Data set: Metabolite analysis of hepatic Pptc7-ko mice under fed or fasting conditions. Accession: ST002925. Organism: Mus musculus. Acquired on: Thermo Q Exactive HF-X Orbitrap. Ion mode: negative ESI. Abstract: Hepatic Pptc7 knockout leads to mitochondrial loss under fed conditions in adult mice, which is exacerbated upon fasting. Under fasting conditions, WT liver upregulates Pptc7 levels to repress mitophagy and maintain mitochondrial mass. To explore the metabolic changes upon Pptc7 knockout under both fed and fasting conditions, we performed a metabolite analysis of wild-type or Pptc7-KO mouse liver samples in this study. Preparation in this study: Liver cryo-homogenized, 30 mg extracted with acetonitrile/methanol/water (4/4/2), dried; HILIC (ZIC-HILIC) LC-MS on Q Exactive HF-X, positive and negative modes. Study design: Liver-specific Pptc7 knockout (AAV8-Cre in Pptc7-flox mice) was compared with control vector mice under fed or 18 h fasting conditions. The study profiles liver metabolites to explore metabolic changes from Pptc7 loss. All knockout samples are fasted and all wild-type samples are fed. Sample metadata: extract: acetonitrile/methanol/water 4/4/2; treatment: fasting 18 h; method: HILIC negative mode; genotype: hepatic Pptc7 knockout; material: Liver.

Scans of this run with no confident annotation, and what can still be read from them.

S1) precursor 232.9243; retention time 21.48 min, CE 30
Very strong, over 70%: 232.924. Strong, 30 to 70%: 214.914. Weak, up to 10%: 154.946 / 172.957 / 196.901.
Reads as inorganic or metal-containing ion.

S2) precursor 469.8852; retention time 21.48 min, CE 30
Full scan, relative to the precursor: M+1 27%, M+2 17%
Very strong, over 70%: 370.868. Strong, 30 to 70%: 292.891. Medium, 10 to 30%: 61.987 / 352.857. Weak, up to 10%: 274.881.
Reads as inorganic or metal-containing ion.

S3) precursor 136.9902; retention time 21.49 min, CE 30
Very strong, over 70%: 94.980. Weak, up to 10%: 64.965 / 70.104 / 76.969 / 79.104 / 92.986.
Reads as inorganic or metal-containing ion. A better scan would help confirm this.

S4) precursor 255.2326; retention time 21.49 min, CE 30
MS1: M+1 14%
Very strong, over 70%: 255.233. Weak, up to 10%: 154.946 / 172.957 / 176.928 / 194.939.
Tentative composition C16H31O2-.

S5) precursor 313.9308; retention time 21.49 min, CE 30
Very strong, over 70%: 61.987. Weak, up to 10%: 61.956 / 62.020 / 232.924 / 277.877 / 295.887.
Reads as inorganic or metal-containing ion.

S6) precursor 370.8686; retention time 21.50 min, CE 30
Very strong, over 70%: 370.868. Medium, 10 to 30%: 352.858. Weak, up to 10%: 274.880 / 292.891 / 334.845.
Reads as inorganic or metal-containing ion.

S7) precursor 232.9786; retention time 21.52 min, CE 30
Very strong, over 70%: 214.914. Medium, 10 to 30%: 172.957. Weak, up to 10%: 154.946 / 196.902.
Reads as inorganic or metal-containing ion. The spectrum may be mixed.

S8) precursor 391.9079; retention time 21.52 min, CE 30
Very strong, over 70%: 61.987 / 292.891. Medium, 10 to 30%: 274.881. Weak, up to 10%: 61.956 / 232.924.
Reads as inorganic or metal-containing ion.
